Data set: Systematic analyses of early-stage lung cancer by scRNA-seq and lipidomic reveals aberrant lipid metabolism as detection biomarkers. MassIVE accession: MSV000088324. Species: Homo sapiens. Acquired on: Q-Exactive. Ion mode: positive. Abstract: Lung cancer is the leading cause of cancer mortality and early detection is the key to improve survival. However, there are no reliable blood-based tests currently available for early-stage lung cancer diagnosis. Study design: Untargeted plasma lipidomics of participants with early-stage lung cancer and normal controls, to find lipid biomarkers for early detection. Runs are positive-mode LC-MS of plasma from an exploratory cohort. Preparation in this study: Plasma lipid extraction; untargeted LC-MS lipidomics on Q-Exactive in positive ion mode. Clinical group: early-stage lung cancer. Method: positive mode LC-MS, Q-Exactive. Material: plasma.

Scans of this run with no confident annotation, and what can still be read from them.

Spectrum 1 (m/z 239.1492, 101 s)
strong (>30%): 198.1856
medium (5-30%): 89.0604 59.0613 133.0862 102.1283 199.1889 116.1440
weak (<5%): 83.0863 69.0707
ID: Ion formula probably C10H23O6+. Some main peaks are unassigned, so the spectrum may be mixed.

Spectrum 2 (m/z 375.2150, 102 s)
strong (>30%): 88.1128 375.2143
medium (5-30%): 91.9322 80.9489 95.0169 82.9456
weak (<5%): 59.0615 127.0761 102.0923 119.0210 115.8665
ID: The ion is C22H31O5+. A better scan would help confirm this. Some main peaks are unassigned, so the spectrum may be mixed.

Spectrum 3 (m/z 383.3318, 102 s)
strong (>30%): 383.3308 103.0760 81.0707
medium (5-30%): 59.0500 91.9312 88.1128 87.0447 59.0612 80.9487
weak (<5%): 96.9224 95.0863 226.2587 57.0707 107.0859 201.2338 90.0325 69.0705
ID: Ion formula probably C27H43O+. The call may need more than this one scan.

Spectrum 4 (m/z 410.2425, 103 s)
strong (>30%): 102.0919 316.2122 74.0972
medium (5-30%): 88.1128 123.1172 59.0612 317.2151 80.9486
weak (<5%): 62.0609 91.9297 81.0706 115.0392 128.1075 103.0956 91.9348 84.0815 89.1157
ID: Small ions: 123.1172 C9H15+, 88.1128 C5H14N+, 74.0972 C4H12N+, 59.0612 C2H7N2+.

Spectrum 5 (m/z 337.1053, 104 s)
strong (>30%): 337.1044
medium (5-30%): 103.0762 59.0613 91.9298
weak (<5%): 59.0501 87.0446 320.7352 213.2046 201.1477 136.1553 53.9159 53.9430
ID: Small ions: 103.0762 C5H11O2+, 87.0446 C4H7O2+, 59.0613 C2H7N2+, 59.0501 C3H7O+.

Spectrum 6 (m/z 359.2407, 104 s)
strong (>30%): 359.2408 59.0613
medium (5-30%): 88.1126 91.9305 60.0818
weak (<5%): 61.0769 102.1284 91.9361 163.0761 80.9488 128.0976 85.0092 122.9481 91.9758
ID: The ion is C17H36NaO6+. This ion alone may not settle the call.

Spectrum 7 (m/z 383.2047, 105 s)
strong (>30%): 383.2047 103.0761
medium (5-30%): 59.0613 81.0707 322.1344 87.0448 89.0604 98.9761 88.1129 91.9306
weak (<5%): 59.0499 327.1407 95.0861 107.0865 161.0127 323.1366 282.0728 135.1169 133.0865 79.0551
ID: Tentatively Tributyl citrate, CCCCOC(=O)CC(O)(CC(=O)OCCCC)C(=O)OCCCC (C18H32O7, [M+Na]+). A better scan would help confirm this.
Peaks:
59.0499 C3H7O+
79.0551 C6H7+
81.0707 C6H9+
87.0448 C4H7O2+
89.0604 C4H9O2+
95.0861 C7H11+
103.0761 C5H11O2+
107.0865 C8H11+
133.0865 C6H13O3+
135.1169 C10H15+
327.1407 C14H24NaO7+ loss of C4H8
383.2047 C18H32NaO7+ (precursor)
Ranked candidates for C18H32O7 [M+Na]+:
Tributyl citrate, CCCCOC(=O)CC(O)(CC(=O)OCCCC)C(=O)OCCCC: 0.61
something else: 0.39

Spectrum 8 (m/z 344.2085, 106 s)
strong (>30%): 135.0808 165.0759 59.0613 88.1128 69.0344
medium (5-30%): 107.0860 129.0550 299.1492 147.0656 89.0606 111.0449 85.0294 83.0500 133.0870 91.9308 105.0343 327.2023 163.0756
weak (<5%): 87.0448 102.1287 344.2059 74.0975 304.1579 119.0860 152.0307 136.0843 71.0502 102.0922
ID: Ion formula probably C17H30NO6+. The call may need more than this one scan.
Peaks:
69.0344 C4H5O+
83.0500 C5H7O+
85.0294 C4H5O2+
87.0448 C4H7O2+
88.1128 C5H14N+
89.0606 C4H9O2+
105.0343 C7H5O+
107.0860 C8H11+
111.0449 C6H7O2+
129.0550 C6H9O3+
133.0870 C6H13O3+
135.0808 C9H11O+
147.0656 C6H11O4+
163.0756 C10H11O2+
165.0759 C6H13O5+
299.1492 C15H23O6+ loss of C2H7N
344.2059 C17H30NO6+ (precursor)

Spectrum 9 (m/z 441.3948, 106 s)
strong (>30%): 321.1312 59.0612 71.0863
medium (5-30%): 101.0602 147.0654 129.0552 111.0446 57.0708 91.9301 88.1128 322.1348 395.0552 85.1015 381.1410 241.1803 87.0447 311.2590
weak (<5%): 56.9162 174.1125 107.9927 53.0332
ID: C27H53O4+; most likely C27H52O4 as [M+H]+. No structure assigned. Some main peaks are unassigned, so the spectrum may be mixed.

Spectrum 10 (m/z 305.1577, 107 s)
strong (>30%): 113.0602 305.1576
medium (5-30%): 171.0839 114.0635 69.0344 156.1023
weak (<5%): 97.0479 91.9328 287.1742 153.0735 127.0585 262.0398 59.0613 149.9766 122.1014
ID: Likely Hexaethylene glycol, OCCOCCOCCOCCOCCOCCO (C12H26O7, [M+Na]+). Class: Organooxygen compounds. This ion alone may not settle the call.
Peaks:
69.0344 C4H5O+
113.0602 C6H9O2+
305.1576 C12H26NaO7+ (precursor)

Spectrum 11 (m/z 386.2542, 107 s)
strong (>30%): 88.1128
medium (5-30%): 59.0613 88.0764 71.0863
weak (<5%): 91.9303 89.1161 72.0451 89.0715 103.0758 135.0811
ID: Small ions: 88.1128 C5H14N+, 88.0764 C4H10NO+, 71.0863 C5H11+, 59.0613 C2H7N2+. Formula candidates: C21H32N5O2+ 0.21.

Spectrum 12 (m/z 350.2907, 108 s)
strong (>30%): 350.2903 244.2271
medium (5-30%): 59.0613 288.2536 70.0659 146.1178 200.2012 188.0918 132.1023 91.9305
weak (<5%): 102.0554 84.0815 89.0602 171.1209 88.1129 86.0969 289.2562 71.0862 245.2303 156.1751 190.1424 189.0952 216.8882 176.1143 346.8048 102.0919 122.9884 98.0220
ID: C18H40NO5+; most likely C18H39NO5 as [M+H]+. No structure assigned.
Peaks:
70.0659 C4H8N+
71.0862 C5H11+
84.0815 C5H10N+
86.0969 C5H12N+
88.1129 C5H14N+
102.0554 C4H8NO2+
132.1023 C6H14NO2+
146.1178 C7H16NO2+
200.2012 C12H26NO+
244.2271 C14H30NO2+
288.2536 C16H34NO3+ loss of C2H6O2
350.2903 C18H40NO5+ (precursor)
Ranked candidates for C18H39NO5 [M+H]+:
CCCCCCCCN(CCOCCO)CCOCCOCCO (in silico): 0.12
CCCCCCCCN(CCO)CCOCCOCCOCCO: 0.06
something else: 0.82

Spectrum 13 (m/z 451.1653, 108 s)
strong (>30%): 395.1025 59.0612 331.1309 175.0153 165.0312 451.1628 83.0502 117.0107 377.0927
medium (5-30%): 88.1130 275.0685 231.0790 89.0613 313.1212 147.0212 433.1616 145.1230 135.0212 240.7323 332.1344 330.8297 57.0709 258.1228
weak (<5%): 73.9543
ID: Ion formula probably C19H33O8P2+.
Peaks:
57.0709 C4H9+
83.0502 C5H7O+
135.0212 C4H8O3P+
145.1230 C8H17O2+
147.0212 C5H8O3P+
165.0312 C5H10O4P+
175.0153 C6H8O4P+
231.0790 C10H16O4P+
313.1212 C15H22O5P+
377.0927 C15H23O7P2+ loss of C4H10O
395.1025 C15H25O8P2+ loss of C4H8
451.1628 C19H33O8P2+ (precursor)

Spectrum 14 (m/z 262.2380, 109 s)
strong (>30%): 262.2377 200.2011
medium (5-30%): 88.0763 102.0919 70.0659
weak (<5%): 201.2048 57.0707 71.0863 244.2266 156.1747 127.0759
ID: Likely 2-[2-(2-hydroxyethoxy)ethyl-octylamino]ethanol, CCCCCCCCN(CCO)CCOCCO (C14H31NO3, [M+H]+). Class: Organonitrogen compounds.
Peaks:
57.0707 C4H9+ (*CCCC)
70.0659 C4H8N+
71.0863 C5H11+ (*CCCCC)
88.0763 C4H10NO+
102.0919 C5H12NO+
200.2011 C12H26NO+ (*CCN(CCO)CCCCCCCC)
244.2266 C14H30NO2+ loss of H2O
262.2377 C14H32NO3+ (precursor)
Ranked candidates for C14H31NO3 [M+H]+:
2-[2-(2-hydroxyethoxy)ethyl-octylamino]ethanol, CCCCCCCCN(CCO)CCOCCO: 0.70
something else: 0.30

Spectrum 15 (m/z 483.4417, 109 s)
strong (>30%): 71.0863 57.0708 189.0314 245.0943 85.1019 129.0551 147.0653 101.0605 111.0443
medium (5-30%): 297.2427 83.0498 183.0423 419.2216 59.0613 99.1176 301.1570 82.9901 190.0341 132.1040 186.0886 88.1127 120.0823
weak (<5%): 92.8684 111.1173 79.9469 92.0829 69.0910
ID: Ion formula probably C30H59O4+.
Peaks:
57.0708 C4H9+
71.0863 C5H11+
83.0498 C5H7O+
85.1019 C6H13+
99.1176 C7H15+
101.0605 C5H9O2+
111.0443 C6H7O2+
111.1173 C8H15+
129.0551 C6H9O3+
147.0653 C6H11O4+
297.2427 C18H33O3+
Ranked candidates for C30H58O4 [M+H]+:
didodecyl hexanedioate, CCCCCCCCCCCCOC(=O)CCCCC(=O)OCCCCCCCCCCCC: 0.05
bis(10-methylundecyl) hexanedioate, CC(C)CCCCCCCCCOC(=O)CCCCC(=O)OCCCCCCCCCC(C)C: 0.05
something else: 0.90

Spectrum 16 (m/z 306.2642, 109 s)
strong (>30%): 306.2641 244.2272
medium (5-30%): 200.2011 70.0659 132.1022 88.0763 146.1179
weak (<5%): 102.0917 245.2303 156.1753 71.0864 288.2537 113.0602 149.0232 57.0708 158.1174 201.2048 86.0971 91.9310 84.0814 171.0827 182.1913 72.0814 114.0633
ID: Tentatively 2-[2-[2-(2-hydroxyethoxy)ethyl-octylamino]ethoxy]ethanol, CCCCCCCCN(CCOCCO)CCOCCO (C16H35NO4, [M+H]+).
Peaks:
70.0659 C4H8N+
71.0864 C5H11+
88.0763 C4H10NO+
102.0917 C5H12NO+
113.0602 C6H9O2+
132.1022 C6H14NO2+
146.1179 C7H16NO2+
156.1753 C10H22N+
200.2011 C12H26NO+
244.2272 C14H30NO2+ loss of C2H6O2
288.2537 C16H34NO3+ loss of H2O
306.2641 C16H36NO4+ (precursor)
Ranked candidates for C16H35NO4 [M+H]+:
2-[2-[2-(2-hydroxyethoxy)ethyl-octylamino]ethoxy]ethanol, CCCCCCCCN(CCOCCO)CCOCCO: 0.59
something else: 0.41

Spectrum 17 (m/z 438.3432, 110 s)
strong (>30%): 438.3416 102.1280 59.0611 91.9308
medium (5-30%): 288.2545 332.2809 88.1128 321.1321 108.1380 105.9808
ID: C22H48NO7+; most likely C22H47NO7 as [M+H]+. No structure assigned.
Peaks:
88.1128 C5H14N+
102.1280 C6H16N+
288.2545 C16H34NO3+
332.2809 C18H38NO4+
438.3416 C22H48NO7+ (precursor)
Ranked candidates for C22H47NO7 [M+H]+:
CCCCCCCCN(CCOCCOCCO)CCOCCOCCOCCO (in silico): 0.19
something else: 0.81

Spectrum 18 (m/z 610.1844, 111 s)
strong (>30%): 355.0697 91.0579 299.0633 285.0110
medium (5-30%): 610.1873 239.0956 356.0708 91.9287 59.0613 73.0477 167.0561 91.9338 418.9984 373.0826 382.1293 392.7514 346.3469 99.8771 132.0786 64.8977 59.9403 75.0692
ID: Reads as siloxane background ion.

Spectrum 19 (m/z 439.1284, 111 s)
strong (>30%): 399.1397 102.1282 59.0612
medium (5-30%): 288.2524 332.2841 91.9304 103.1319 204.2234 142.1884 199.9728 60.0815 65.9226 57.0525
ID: Small ions: 102.1282 C6H16N+, 60.0815 C3H10N+, 59.0612 C2H7N2+.
